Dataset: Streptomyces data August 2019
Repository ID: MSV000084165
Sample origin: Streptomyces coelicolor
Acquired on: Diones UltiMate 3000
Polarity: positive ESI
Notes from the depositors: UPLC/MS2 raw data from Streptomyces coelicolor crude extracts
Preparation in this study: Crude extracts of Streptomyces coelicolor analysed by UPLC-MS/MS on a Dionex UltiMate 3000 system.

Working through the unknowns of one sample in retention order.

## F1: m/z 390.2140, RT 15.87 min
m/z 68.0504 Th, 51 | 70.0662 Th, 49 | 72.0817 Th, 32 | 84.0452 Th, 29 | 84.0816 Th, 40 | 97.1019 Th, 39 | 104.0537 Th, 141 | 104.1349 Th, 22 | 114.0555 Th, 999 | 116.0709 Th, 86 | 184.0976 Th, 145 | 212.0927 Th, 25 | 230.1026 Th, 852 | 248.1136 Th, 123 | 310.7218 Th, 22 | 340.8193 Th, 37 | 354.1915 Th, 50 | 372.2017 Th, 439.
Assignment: Low-mass fragments fit 116.0709 C5H10NO2+, 68.0504 C4H6N+.

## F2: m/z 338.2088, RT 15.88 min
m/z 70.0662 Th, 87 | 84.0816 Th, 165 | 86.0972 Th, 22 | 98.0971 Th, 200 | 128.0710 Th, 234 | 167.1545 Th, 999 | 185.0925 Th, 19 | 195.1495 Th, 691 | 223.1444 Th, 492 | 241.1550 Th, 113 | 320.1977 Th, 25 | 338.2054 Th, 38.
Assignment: Low-mass fragments fit 98.0971 C6H12N+, 84.0816 C5H10N+, 70.0662 C4H8N+. Often a marker: 84.0816 (lysine or pipecolate immonium); isomers are possible.

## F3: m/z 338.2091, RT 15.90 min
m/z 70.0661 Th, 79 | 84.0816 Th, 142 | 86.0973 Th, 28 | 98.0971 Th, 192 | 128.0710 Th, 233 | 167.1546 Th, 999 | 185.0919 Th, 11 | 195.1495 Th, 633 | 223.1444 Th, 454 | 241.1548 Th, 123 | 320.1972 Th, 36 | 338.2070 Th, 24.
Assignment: Low-mass fragments fit 98.0971 C6H12N+, 84.0816 C5H10N+, 70.0661 C4H8N+.

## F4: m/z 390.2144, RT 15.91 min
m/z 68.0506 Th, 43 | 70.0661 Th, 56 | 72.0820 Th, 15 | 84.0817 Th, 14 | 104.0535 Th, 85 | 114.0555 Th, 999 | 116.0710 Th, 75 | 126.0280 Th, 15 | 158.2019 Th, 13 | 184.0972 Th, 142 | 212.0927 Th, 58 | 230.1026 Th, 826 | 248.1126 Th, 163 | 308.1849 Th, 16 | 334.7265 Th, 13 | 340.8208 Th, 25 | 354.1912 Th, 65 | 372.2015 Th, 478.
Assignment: Low-mass fragments fit 116.0710 C5H10NO2+, 70.0661 C4H8N+.

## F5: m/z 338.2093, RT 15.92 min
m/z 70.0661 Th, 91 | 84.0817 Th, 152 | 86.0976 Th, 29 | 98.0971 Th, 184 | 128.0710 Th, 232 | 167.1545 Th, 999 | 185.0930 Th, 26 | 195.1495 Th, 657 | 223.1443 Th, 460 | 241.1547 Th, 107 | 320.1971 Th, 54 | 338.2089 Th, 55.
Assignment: Low-mass fragments fit 98.0971 C6H12N+, 84.0817 C5H10N+, 70.0661 C4H8N+. Often a marker: 84.0817 (lysine or pipecolate immonium); isomers are possible.

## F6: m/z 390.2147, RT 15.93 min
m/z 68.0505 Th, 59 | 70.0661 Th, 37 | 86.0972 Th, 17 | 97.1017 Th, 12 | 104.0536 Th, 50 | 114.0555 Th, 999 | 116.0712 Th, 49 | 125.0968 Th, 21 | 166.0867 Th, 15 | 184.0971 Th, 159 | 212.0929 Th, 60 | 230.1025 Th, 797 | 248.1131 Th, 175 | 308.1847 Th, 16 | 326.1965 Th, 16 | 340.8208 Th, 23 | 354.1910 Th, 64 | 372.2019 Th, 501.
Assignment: Low-mass fragments fit 68.0505 C4H6N+.

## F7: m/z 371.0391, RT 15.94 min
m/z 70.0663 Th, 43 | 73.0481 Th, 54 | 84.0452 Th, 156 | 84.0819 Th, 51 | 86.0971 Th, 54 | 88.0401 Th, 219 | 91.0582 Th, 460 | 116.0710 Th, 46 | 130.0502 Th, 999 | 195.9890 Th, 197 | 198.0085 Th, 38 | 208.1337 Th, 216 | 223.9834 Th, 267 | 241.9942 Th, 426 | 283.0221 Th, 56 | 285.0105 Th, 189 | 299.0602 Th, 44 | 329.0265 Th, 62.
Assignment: Low-mass fragments fit 88.0401 C3H6NO2+, 86.0971 C5H12N+, 84.0819 C5H10N+, 84.0452 C4H6NO+. Often a marker: 84.0452 (glutamate or glutamine fragment); isomers are possible.

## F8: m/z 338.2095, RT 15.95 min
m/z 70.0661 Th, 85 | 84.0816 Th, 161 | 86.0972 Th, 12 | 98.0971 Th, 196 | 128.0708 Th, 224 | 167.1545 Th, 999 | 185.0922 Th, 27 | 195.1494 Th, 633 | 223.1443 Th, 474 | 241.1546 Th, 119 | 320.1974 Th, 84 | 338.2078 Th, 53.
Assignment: Low-mass fragments fit 98.0971 C6H12N+, 84.0816 C5H10N+, 70.0661 C4H8N+. Often a marker: 84.0816 (lysine or pipecolate immonium); isomers are possible.

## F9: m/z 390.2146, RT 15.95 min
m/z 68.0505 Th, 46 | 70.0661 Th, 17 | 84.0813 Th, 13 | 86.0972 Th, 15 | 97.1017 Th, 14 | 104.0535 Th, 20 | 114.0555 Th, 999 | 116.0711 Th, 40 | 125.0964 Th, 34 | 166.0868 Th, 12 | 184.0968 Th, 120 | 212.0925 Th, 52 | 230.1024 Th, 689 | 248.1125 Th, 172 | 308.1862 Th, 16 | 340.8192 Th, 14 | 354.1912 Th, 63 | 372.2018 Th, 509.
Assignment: No annotation.

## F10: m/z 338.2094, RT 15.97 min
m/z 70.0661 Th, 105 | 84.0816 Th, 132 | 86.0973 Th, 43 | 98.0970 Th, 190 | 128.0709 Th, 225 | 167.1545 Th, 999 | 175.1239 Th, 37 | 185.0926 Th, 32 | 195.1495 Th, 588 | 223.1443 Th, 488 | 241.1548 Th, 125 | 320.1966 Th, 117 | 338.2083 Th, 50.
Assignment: Low-mass fragments fit 98.0970 C6H12N+, 84.0816 C5H10N+, 70.0661 C4H8N+.

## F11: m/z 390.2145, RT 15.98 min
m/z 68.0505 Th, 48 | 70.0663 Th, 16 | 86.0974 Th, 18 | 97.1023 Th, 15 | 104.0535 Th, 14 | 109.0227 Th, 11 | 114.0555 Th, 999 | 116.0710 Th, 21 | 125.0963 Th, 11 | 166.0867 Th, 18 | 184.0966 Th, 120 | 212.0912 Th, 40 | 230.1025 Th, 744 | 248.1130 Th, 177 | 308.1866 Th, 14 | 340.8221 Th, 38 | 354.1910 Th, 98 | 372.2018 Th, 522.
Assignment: No confident match or formula.

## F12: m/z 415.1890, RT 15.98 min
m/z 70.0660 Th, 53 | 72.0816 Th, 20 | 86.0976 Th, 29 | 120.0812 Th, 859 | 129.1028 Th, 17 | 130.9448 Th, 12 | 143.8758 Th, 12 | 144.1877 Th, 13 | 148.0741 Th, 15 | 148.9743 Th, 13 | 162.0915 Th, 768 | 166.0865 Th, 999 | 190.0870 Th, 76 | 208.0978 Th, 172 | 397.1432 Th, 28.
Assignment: Low-mass fragments fit 70.0660 C4H8N+.

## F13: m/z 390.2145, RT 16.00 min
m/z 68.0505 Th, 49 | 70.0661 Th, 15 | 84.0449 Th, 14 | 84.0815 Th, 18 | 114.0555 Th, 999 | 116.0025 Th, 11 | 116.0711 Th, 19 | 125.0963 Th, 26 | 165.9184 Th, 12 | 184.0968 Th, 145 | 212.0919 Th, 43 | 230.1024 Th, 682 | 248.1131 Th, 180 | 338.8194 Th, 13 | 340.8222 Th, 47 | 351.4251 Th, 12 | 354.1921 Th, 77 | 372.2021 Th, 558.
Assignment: Unassigned.

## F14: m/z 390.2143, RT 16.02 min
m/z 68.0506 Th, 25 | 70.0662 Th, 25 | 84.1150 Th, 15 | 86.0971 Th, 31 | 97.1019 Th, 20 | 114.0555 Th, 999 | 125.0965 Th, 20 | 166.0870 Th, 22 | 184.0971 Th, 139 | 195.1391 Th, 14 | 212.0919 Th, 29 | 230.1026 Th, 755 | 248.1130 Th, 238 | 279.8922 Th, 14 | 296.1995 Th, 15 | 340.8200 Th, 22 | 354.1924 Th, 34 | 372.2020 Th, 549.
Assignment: Unknown.

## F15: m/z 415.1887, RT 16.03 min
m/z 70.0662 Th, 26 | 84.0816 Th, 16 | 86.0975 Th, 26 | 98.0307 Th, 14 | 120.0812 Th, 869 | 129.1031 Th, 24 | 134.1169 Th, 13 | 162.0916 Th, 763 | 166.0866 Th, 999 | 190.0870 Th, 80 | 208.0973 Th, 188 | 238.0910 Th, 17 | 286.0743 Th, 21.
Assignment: Unknown.

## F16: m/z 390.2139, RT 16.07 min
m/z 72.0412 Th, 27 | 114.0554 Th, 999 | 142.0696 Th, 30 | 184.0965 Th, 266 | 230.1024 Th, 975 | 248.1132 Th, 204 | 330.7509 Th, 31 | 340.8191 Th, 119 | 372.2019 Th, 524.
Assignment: Unassigned.

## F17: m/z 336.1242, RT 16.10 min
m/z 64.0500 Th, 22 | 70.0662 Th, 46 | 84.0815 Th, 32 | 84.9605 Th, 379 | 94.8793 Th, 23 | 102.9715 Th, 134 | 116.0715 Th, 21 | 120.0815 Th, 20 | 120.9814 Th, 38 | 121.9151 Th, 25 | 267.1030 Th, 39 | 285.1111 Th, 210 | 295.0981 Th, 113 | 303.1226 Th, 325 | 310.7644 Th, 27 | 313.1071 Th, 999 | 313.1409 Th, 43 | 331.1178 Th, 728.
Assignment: Likely calcium adduct ion: CaC14H22N3O4+. (p = 0.66)

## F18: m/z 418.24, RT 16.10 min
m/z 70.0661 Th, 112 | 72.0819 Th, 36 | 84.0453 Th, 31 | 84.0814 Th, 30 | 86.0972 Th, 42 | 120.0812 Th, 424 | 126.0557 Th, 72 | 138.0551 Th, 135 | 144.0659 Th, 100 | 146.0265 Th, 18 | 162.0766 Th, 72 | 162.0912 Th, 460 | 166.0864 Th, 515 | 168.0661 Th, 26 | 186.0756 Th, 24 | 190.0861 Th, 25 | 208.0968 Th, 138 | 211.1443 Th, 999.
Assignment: Low-mass fragments fit 70.0661 C4H8N+.

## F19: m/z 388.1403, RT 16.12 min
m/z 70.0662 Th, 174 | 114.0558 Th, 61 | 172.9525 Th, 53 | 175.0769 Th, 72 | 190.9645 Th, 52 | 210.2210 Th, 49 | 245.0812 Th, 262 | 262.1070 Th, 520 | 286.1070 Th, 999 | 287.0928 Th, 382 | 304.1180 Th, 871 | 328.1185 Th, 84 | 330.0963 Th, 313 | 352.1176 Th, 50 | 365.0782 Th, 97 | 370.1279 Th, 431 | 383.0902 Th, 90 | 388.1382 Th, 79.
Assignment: Low-mass fragments fit 114.0558 C5H8NO2+, 70.0662 C4H8N+. Often a marker: 70.0662 (proline immonium); isomers are possible.

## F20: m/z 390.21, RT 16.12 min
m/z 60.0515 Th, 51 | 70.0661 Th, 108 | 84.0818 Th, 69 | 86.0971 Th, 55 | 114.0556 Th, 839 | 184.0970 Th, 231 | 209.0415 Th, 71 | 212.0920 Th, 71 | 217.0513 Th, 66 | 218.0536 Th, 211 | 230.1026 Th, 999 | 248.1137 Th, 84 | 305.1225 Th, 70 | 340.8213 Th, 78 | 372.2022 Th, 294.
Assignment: Low-mass fragments fit 86.0971 C5H12N+, 84.0818 C5H10N+, 70.0661 C4H8N+.

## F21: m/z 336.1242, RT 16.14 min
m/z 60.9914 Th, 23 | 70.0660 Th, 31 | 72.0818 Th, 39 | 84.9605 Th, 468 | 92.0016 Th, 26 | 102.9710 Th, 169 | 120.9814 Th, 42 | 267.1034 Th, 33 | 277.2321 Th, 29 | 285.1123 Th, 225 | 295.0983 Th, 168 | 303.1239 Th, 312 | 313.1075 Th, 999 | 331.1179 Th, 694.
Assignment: Likely calcium adduct ion: CaC14H22N3O4+. (p = 0.66)

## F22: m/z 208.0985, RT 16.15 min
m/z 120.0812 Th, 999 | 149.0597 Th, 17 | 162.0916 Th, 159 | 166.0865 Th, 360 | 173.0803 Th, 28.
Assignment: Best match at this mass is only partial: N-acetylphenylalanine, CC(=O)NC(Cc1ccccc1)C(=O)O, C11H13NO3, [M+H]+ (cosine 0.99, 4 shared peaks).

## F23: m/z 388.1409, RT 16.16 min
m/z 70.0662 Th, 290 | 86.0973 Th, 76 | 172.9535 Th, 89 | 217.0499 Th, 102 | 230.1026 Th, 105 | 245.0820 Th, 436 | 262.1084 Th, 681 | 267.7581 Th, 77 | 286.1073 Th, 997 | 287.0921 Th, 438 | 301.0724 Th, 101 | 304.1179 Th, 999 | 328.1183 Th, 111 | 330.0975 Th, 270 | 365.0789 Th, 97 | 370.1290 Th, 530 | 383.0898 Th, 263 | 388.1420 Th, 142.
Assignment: Low-mass fragments fit 86.0973 C5H12N+, 70.0662 C4H8N+. Often a marker: 70.0662 (proline immonium); isomers are possible.

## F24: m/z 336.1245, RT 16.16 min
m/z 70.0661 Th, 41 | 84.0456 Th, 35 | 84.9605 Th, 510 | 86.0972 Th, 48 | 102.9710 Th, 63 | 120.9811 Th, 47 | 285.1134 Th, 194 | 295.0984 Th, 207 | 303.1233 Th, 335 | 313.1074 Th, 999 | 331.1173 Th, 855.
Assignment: Likely calcium adduct ion: CaC14H22N3O4+. (p = 0.66)

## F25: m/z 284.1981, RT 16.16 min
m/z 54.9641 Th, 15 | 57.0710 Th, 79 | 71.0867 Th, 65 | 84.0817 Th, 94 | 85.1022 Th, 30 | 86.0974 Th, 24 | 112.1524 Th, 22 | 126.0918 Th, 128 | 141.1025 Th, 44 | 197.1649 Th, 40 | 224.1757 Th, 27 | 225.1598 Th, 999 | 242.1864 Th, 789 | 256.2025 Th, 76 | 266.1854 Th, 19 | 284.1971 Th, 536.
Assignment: Low-mass fragments fit 84.0817 C5H10N+, 71.0867 C5H11+, 57.0710 C4H9+.
